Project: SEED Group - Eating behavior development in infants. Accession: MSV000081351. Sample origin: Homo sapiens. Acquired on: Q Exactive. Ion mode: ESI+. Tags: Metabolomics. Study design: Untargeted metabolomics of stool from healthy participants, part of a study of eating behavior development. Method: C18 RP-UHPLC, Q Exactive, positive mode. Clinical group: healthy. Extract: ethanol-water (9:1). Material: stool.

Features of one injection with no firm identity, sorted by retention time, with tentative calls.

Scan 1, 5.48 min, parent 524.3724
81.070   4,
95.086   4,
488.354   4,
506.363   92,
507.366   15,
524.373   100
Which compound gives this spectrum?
Ion formula probably C33H50NO4+. (p = 0.51).
Peak assignments: m/z 81.070 C6H9+ | m/z 95.086 C7H11+ | m/z 488.354 C33H46NO2+ | m/z 506.363 C33H48NO3+ | m/z 524.373 precursor

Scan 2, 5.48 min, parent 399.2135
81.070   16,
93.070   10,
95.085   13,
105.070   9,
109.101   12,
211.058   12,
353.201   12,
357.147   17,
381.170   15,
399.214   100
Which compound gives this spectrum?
Ion formula probably C22H32NaO5+. (p = 0.57).
Peak assignments: m/z 81.070 C6H9+ | m/z 93.070 C7H9+ | m/z 95.085 C7H11+ | m/z 105.070 C8H9+ | m/z 109.101 C8H13+ | m/z 211.058 C8H12NaO5+ | m/z 399.214 precursor

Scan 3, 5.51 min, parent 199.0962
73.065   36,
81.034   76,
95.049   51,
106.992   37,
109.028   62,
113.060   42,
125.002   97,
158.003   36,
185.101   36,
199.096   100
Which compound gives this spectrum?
Ion C10H15O4+, likely [M+H]+ of C10H14O4; structure open. (p = 0.71).
Peak assignments: m/z 73.065 C4H9O+ | m/z 81.034 C5H5O+ | m/z 95.049 C6H7O+ | m/z 109.028 C6H5O2+ | m/z 113.060 C6H9O2+ | m/z 199.096 precursor
Structure candidates for C10H14O4 [M+H]+, most likely first: 2-[5-(methoxymethyl)furan-2-yl]-1,3-dioxane, COCc1ccc(C2OCCCO2)o1 0.23 | other 0.77

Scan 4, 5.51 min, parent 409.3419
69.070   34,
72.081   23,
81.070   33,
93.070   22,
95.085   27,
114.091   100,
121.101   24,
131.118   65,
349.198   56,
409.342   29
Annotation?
Ion C24H45N2O3+, likely [M+H]+ of C24H44N2O3; structure open. (p = 0.76).
Peak assignments: m/z 69.070 C5H9+ | m/z 72.081 C4H10N+ | m/z 81.070 C6H9+ | m/z 93.070 C7H9+ | m/z 95.085 C7H11+ | m/z 114.091 C6H12NO+ | m/z 121.101 C9H13+ | m/z 131.118 C6H15N2O+ | m/z 409.342 precursor

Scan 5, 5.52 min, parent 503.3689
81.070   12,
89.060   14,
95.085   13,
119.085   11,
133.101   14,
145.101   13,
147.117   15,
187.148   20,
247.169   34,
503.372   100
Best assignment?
Fragments with one fitting formula: 147.117 C11H15+, 145.101 C11H13+, 133.101 C10H13+, 119.085 C9H11+, 95.085 C7H11+, 89.060 C4H9O2+, 81.070 C6H9+. Often a marker: 89.060 (polyethylene glycol unit); isomers are possible. Formula candidates: C26H51N2O7+ 0.41.

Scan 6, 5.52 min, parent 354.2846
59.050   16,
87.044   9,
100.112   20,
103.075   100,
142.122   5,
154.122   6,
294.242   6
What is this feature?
Ion C17H40NO6+, likely [M+NH4]+ of C17H36O6; structure open. Likely class: Organooxygen compounds. (p = 0.89).
Peak assignments: m/z 59.050 C3H7O+ | m/z 87.044 C4H7O2+ | m/z 103.075 C5H11O2+ | m/z 154.122 C9H16NO+
Structure candidates for C17H36O6 [M+NH4]+, most likely first: CCCCOCCOCCOCOCCOCCOCCCC 0.23 | other 0.77

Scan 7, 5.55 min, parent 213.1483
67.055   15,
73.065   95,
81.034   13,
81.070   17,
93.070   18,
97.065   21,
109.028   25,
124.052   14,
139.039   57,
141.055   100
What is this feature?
Ion C12H21O3+, likely [M+H]+ of C12H20O3; structure open. (p = 0.73).
Peak assignments: m/z 67.055 C5H7+ | m/z 73.065 C4H9O+ | m/z 81.034 C5H5O+ | m/z 81.070 C6H9+ | m/z 93.070 C7H9+ | m/z 97.065 C6H9O+ | m/z 109.028 C6H5O2+ | m/z 124.052 C7H8O2+• | m/z 141.055 C7H9O3+

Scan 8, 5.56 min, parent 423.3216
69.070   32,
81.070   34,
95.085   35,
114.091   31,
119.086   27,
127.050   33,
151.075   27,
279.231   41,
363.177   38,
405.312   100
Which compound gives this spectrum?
Ion C24H43N2O4+, likely [M+H]+ of C24H42N2O4; structure open. A better scan would help confirm this. (p = 0.76).
Peak assignments: m/z 69.070 C5H9+ | m/z 81.070 C6H9+ | m/z 95.085 C7H11+ | m/z 114.091 C6H12NO+ | m/z 119.086 C9H11+ | m/z 127.050 C5H7N2O2+ | m/z 151.075 C9H11O2+ | m/z 279.231 C18H31O2+ | m/z 405.312 C24H41N2O3+

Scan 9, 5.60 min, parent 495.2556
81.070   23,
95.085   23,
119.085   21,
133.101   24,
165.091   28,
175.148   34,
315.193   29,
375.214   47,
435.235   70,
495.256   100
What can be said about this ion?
Ion C24H40NaO9+, likely [M+Na]+ of C24H40O9; structure open. (p = 0.77).
Peak assignments: m/z 81.070 C6H9+ | m/z 95.085 C7H11+ | m/z 119.085 C9H11+ | m/z 133.101 C10H13+ | m/z 165.091 C10H13O2+ | m/z 175.148 C13H19+ | m/z 315.193 C18H28NaO3+ | m/z 375.214 C20H32NaO5+ | m/z 435.235 C22H36NaO7+ | m/z 495.256 precursor

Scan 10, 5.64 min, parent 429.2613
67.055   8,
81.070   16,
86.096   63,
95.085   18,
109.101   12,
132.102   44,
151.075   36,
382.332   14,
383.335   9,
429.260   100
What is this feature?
Fragments with one fitting formula: 132.102 C6H14NO2+, 109.101 C8H13+, 95.085 C7H11+, 86.096 C5H12N+, 81.070 C6H9+, 67.055 C5H7+. Often a marker: 86.096 (leucine or isoleucine immonium); isomers are possible.

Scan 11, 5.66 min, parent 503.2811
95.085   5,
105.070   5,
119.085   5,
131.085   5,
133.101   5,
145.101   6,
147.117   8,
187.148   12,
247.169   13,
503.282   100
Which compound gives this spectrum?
Fragments with one fitting formula: 147.117 C11H15+, 145.101 C11H13+, 133.101 C10H13+, 131.085 C10H11+, 119.085 C9H11+, 105.070 C8H9+, 95.085 C7H11+. Formula candidates: C20H43N2O12+ 0.11.

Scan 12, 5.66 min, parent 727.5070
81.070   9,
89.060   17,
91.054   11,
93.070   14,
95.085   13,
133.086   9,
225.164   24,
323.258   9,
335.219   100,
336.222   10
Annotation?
Fragments with one fitting formula: 95.085 C7H11+, 93.070 C7H9+, 91.054 C7H7+, 89.060 C4H9O2+, 81.070 C6H9+. Often a marker: 89.060 (polyethylene glycol unit); isomers are possible. Formula candidates: C39H71N2O10+ 0.09.

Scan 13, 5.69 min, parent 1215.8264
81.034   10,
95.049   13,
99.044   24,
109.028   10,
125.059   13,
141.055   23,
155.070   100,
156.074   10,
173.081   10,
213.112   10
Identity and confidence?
Fragments with one fitting formula: 141.055 C7H9O3+, 109.028 C6H5O2+, 81.034 C5H5O+.

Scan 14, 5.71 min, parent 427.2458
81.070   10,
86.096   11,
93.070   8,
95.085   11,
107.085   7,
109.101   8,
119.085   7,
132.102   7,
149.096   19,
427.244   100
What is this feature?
Fragments with one fitting formula: 149.096 C10H13O+, 132.102 C6H14NO2+, 119.085 C9H11+, 109.101 C8H13+, 107.085 C8H11+, 95.085 C7H11+, 93.070 C7H9+, 86.096 C5H12N+, 81.070 C6H9+. Often a marker: 86.096 (leucine or isoleucine immonium); isomers are possible.

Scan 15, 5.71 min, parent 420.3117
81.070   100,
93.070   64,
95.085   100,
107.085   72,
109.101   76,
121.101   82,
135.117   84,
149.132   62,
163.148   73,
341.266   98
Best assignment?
Fragments with one fitting formula: 163.148 C12H19+, 149.132 C11H17+, 135.117 C10H15+, 121.101 C9H13+, 109.101 C8H13+, 107.085 C8H11+, 95.085 C7H11+, 93.070 C7H9+, 81.070 C6H9+.

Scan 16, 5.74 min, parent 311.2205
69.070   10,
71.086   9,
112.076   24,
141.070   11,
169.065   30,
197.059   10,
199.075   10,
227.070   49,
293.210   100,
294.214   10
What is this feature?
Ion formula probably C18H31O4+.

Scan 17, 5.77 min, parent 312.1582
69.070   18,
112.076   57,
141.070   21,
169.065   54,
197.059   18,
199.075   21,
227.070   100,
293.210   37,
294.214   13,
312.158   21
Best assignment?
Likely Piperettine, O=C(C=CC=CC=Cc1ccc2c(c1)OCO2)N1CCCCC1 (C19H21NO3, [M+H]+). Likely class: Benzodioxoles. (p = 0.71).
Peak assignments: m/z 69.070 C5H9+ | m/z 112.076 C6H10NO+ from *C(=O)N1CCCCC1 | m/z 141.070 C11H9+ | m/z 169.065 C12H9O+ | m/z 197.059 C13H9O2+ | m/z 199.075 C13H11O2+ from *C=CC=CC=Cc1ccc2c(c1)OCO2 | m/z 227.070 C14H11O3+ from *C(=O)C=CC=CC=Cc1ccc2c(c1)OCO2 | m/z 312.158 precursor
Structure candidates for C19H21NO3 [M+H]+, most likely first: Piperettine, O=C(C=CC=CC=Cc1ccc2c(c1)OCO2)N1CCCCC1 0.71 | other 0.29

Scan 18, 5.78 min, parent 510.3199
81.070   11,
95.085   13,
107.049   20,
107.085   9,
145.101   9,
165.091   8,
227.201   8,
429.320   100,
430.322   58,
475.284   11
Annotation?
Ion formula probably C31H44NO5+. Another ion of the same compound would help confirm this.

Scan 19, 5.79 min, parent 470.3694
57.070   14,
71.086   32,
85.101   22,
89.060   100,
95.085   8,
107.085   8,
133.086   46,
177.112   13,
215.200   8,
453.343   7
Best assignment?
Tentatively CCCCCCCCCOCCOCCOCCOCCOCCOCCOCCO or a related isomer (C23H48O8, [M+NH4]+). (p = 0.52).
Peak assignments: m/z 57.070 C4H9+ | m/z 71.086 C5H11+ | m/z 85.101 C6H13+ | m/z 89.060 C4H9O2+ | m/z 95.085 C7H11+ | m/z 107.085 C8H11+ | m/z 133.086 C6H13O3+ | m/z 177.112 C8H17O4+ | m/z 215.200 C13H27O2+ | m/z 453.343 C23H49O8+
Structure candidates for C23H48O8 [M+NH4]+, most likely first: CCCCCCCCCOCCOCCOCCOCCOCCOCCOCCO 0.39 | other 0.61

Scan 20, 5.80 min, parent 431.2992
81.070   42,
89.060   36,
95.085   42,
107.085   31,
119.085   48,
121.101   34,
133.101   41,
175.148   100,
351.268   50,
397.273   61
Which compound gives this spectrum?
Fragments with one fitting formula: 133.101 C10H13+, 121.101 C9H13+, 119.085 C9H11+, 107.085 C8H11+, 95.085 C7H11+, 89.060 C4H9O2+, 81.070 C6H9+. Often a marker: 89.060 (polyethylene glycol unit); isomers are possible.

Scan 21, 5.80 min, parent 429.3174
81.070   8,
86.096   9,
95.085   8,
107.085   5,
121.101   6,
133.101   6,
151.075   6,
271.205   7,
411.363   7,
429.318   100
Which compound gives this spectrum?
Fragments with one fitting formula: 133.101 C10H13+, 121.101 C9H13+, 107.085 C8H11+, 95.085 C7H11+, 86.096 C5H12N+, 81.070 C6H9+. Often a marker: 86.096 (leucine or isoleucine immonium); isomers are possible.

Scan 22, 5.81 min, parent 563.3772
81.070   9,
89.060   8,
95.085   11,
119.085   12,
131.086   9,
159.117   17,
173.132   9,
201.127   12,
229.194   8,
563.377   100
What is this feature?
Tentatively CCCCCCCCCOCCOCCOCCOCCOCCOCCOCCOCCOCCO or a related isomer (C27H56O10, [M+Na]+). Likely class: Organooxygen compounds. Another ion of the same compound would help confirm this. (p = 0.51).
Peak assignments: m/z 81.070 C6H9+ | m/z 89.060 C4H9O2+ | m/z 95.085 C7H11+ | m/z 119.085 C9H11+ | m/z 131.086 C10H11+ | m/z 159.117 C12H15+ | m/z 173.132 C13H17+ | m/z 201.127 C14H17O+ | m/z 229.194 C17H25+ | m/z 563.377 precursor

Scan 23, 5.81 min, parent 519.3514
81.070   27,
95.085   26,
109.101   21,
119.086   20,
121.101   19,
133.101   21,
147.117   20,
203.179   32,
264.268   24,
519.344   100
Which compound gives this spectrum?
Fragments with one fitting formula: 147.117 C11H15+, 133.101 C10H13+, 121.101 C9H13+, 119.086 C9H11+, 109.101 C8H13+, 95.085 C7H11+, 81.070 C6H9+.

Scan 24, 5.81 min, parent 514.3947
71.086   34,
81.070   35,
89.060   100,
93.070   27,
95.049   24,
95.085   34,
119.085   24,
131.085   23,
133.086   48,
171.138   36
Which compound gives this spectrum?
Fragments with one fitting formula: 131.085 C10H11+, 119.085 C9H11+, 95.085 C7H11+, 95.049 C6H7O+, 93.070 C7H9+, 89.060 C4H9O2+, 81.070 C6H9+, 71.086 C5H11+. Often a marker: 89.060 (polyethylene glycol unit); isomers are possible.

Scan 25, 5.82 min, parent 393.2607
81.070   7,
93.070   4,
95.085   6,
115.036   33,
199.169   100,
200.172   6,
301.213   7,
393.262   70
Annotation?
Ion formula probably C21H38NaO5+. This spectrum alone may not be enough to confirm it. (p = 0.53).
Peak assignments: m/z 81.070 C6H9+ | m/z 93.070 C7H9+ | m/z 95.085 C7H11+ | m/z 115.036 C3H8NaO3+ | m/z 199.169 C12H23O2+ | m/z 301.213 C18H30NaO2+ | m/z 393.262 precursor

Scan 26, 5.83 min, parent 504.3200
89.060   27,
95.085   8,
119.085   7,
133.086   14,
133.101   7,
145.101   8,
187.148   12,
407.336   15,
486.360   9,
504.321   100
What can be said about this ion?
Tentatively C12-alkyl-5-ethoxy-sulfate, CCCCCCCCCCCCOCCOCCOCCOCCOCCOS(=O)(=O)O or a related isomer (C22H46O9S, [M+NH4]+). Likely class: Organic sulfuric acids and derivatives. A better scan would help confirm this. (p = 0.65).
Peak assignments: m/z 89.060 C4H9O2+ | m/z 95.085 C7H11+ | m/z 119.085 C9H11+ | m/z 133.086 C6H13O3+ | m/z 133.101 C10H13+ | m/z 145.101 C11H13+ | m/z 187.148 C14H19+ | m/z 407.336 C22H47O6+ | m/z 504.321 precursor
Structure candidates for C22H46O9S [M+NH4]+, most likely first: C12-alkyl-5-ethoxy-sulfate, CCCCCCCCCCCCOCCOCCOCCOCCOCCOS(=O)(=O)O 0.65 | other 0.35

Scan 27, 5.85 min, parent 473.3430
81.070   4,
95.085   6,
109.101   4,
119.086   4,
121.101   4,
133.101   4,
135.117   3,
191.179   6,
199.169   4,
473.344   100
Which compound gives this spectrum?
Fragments with one fitting formula: 135.117 C10H15+, 133.101 C10H13+, 121.101 C9H13+, 119.086 C9H11+, 109.101 C8H13+, 95.085 C7H11+, 81.070 C6H9+.

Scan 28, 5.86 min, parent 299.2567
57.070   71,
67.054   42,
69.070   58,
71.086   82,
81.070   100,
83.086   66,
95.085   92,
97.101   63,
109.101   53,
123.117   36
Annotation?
Ion C18H35O3+, likely [M+H]+ of C18H34O3; structure open. (p = 0.84).
Peak assignments: m/z 57.070 C4H9+ | m/z 67.054 C5H7+ | m/z 69.070 C5H9+ | m/z 71.086 C5H11+ | m/z 81.070 C6H9+ | m/z 83.086 C6H11+ | m/z 95.085 C7H11+ | m/z 97.101 C7H13+ | m/z 109.101 C8H13+ | m/z 123.117 C9H15+
Structure candidates for C18H34O3 [M+H]+, most likely first: 9-Oxooctadecanoic acid, CCCCCCCCCC(=O)CCCCCCCC(=O)O 0.30 | 10-Oxooctadecanoic acid, CCCCCCCCC(=O)CCCCCCCCC(=O)O 0.05 | FA 18:1+1O, CCCCCCCCC1OC1CCCCCCCC(=O)O 0.04 | other 0.61

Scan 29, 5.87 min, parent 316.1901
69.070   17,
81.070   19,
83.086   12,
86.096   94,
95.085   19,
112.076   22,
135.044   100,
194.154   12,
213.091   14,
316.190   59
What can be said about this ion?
Likely piperettine, O=C(CCCCC=Cc1ccc2c(c1)OCO2)N1CCCCC1 (C19H25NO3, [M+H]+). Likely class: Benzodioxoles. (p = 0.76).
Peak assignments: m/z 69.070 C5H9+ | m/z 81.070 C6H9+ | m/z 83.086 C6H11+ | m/z 86.096 C5H12N+ from *N1CCCCC1 | m/z 95.085 C7H11+ | m/z 112.076 C6H10NO+ from *C(=O)N1CCCCC1 | m/z 135.044 C8H7O2+ | m/z 194.154 C12H20NO+ from *C=CCCCCC(=O)N1CCCCC1 | m/z 213.091 C14H13O2+ | m/z 316.190 precursor
Structure candidates for C19H25NO3 [M+H]+, most likely first: piperettine, O=C(CCCCC=Cc1ccc2c(c1)OCO2)N1CCCCC1 0.76 | other 0.24

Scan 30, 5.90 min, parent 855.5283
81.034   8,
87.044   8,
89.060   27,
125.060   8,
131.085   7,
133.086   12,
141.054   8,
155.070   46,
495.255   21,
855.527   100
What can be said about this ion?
Tentatively CCCCCCCCCC(=O)OCCOCCOCCOCCOCCOCCOCCOCCOCCOCCOCCOCCOCCOCCOCCO (C40H80O17, [M+Na]+). Likely class: Fatty Acyls. Another ion of the same compound would help confirm this. (p = 0.62).
Peak assignments: m/z 81.034 C5H5O+ | m/z 87.044 C4H7O2+ | m/z 89.060 C4H9O2+ | m/z 125.060 C7H9O2+ | m/z 131.085 C10H11+ | m/z 133.086 C6H13O3+ | m/z 141.054 C7H9O3+ | m/z 155.070 C8H11O3+ | m/z 855.527 precursor

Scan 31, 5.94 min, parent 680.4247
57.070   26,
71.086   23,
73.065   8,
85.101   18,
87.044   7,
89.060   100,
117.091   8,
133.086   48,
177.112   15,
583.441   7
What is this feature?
Tentatively CCCCCCCCCCCCOCCOCCOCCOCCOCCOCCOCCOCCOCCOS(=O)(=O)O or a related isomer (C30H62O13S, [M+NH4]+). (p = 0.56).
Peak assignments: m/z 57.070 C4H9+ | m/z 71.086 C5H11+ | m/z 73.065 C4H9O+ | m/z 85.101 C6H13+ | m/z 87.044 C4H7O2+ | m/z 89.060 C4H9O2+ | m/z 117.091 C6H13O2+ | m/z 133.086 C6H13O3+ | m/z 177.112 C8H17O4+ | m/z 583.441 C30H63O10+
Structure candidates for C30H62O13S [M+NH4]+, most likely first: CCCCCCCCCCCCOCCOCCOCCOCCOCCOCCOCCOCCOCCOS(=O)(=O)O 0.56 | other 0.44

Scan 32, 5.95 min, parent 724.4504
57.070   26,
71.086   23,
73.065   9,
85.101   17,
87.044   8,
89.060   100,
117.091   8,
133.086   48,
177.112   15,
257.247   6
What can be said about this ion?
Tentatively CCCCCCCCCCCCOCCOCCOCCOCCOCCOCCOCCOCCOCCOCCOS(=O)(=O)O or a related isomer (C32H66O14S, [M+NH4]+). Likely class: Organic sulfuric acids and derivatives. (p = 0.61).
Peak assignments: m/z 57.070 C4H9+ | m/z 71.086 C5H11+ | m/z 73.065 C4H9O+ | m/z 85.101 C6H13+ | m/z 87.044 C4H7O2+ | m/z 89.060 C4H9O2+ | m/z 117.091 C6H13O2+ | m/z 133.086 C6H13O3+ | m/z 177.112 C8H17O4+ | m/z 257.247 C16H33O2+
Structure candidates for C32H66O14S [M+NH4]+, most likely first: CCCCCCCCCCCCOCCOCCOCCOCCOCCOCCOCCOCCOCCOCCOS(=O)(=O)O 0.61 | other 0.39

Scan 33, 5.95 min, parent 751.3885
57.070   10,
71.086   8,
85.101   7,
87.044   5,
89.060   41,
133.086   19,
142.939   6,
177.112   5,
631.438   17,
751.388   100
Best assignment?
Fragments with one fitting formula: 133.086 C6H13O3+, 89.060 C4H9O2+, 87.044 C4H7O2+, 85.101 C6H13+, 71.086 C5H11+, 57.070 C4H9+. Often a marker: 133.086 (polyethylene glycol unit), 89.060 (polyethylene glycol unit); isomers are possible.

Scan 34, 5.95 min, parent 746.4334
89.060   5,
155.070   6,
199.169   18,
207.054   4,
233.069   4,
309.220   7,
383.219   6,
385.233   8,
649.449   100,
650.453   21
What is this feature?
Ion formula probably C32H69NNaO14S+. Another ion of the same compound would help confirm this. (p = 0.76).
Peak assignments: m/z 89.060 C4H9O2+ | m/z 155.070 C8H11O3+ | m/z 199.169 C12H23O2+ | m/z 649.449 C32H66NaO11+
